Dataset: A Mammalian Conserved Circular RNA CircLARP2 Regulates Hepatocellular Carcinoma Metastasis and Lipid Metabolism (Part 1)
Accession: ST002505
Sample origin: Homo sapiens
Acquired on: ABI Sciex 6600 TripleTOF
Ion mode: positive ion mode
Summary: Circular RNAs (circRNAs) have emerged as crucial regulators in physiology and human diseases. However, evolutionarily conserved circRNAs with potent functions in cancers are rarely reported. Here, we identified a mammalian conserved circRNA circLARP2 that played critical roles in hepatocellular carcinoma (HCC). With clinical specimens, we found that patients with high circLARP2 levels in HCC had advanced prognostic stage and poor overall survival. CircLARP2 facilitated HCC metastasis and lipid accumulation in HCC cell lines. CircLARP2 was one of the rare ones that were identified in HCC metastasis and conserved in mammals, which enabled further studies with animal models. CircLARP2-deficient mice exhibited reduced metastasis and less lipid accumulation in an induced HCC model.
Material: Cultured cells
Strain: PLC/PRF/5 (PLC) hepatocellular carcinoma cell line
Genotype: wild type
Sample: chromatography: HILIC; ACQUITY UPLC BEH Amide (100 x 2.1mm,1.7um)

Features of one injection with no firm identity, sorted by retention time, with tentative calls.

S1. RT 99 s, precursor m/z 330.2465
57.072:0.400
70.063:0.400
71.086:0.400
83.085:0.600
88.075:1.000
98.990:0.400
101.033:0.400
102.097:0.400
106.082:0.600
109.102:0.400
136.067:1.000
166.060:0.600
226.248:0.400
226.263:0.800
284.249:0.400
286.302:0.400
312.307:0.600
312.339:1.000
Small ions: 109.102 C8H13+, 101.033 C3H5N2O2+, 88.075 C4H10NO+, 83.085 C6H11+, 71.086 C5H11+. No formula scored well. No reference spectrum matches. The spectrum may be mixed.

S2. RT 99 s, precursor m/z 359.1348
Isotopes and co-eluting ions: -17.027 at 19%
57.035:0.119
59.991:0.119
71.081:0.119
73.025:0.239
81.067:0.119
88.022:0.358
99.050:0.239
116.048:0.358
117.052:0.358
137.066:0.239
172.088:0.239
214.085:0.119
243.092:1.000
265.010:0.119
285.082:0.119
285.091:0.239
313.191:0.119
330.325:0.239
Tentative composition C17H19N4O5+. Some main peaks are unassigned, so the spectrum may be mixed.

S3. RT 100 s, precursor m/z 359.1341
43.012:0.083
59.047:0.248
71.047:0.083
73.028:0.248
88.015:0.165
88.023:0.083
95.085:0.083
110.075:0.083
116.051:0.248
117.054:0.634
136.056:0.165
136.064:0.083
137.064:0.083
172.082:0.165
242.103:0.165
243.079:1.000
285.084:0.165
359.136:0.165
Small ions: 117.054 C5H9O3+, 73.028 C3H5O2+. No formula scored well. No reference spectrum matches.

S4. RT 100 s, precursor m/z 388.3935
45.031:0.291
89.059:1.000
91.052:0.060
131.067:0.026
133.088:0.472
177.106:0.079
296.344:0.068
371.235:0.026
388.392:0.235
Tentative composition C27H50N+. Some main peaks are unassigned, so the spectrum may be mixed. The spectrum may be mixed.

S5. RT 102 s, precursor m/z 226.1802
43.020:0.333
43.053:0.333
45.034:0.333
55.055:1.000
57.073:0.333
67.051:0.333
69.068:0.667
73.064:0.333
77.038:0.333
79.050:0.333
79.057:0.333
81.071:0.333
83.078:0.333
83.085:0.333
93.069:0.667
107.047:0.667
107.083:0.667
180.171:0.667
The ion is C13H24NO2+. Some main peaks are unassigned, so the spectrum may be mixed.

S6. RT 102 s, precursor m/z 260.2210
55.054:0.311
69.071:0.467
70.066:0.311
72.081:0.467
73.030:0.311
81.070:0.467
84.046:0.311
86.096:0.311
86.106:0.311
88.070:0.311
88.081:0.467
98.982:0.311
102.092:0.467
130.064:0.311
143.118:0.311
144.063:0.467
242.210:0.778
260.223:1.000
Tentative composition C14H30NO3+.

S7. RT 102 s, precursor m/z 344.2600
45.033:0.460 = C2H5O+
69.072:0.020
70.063:0.020
87.024:0.020
87.039:0.020
89.060:1.000
133.087:0.327
177.106:0.040
177.131:0.020
240.259:0.020
298.241:0.020
298.273:0.020
327.074:0.030
327.196:0.030
Tentative composition C22H34NO2+. The call may need more than this one scan. Confidence 0.63. The spectrum may be mixed.

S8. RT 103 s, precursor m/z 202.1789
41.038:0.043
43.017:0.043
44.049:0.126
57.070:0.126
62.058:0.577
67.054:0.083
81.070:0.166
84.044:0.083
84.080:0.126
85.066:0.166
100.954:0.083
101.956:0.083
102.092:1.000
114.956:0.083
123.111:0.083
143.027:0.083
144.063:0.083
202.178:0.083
Small ions: 84.080 C5H10N+, 57.070 C4H9+, 44.049 C2H6N+. No formula scored well. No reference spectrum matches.
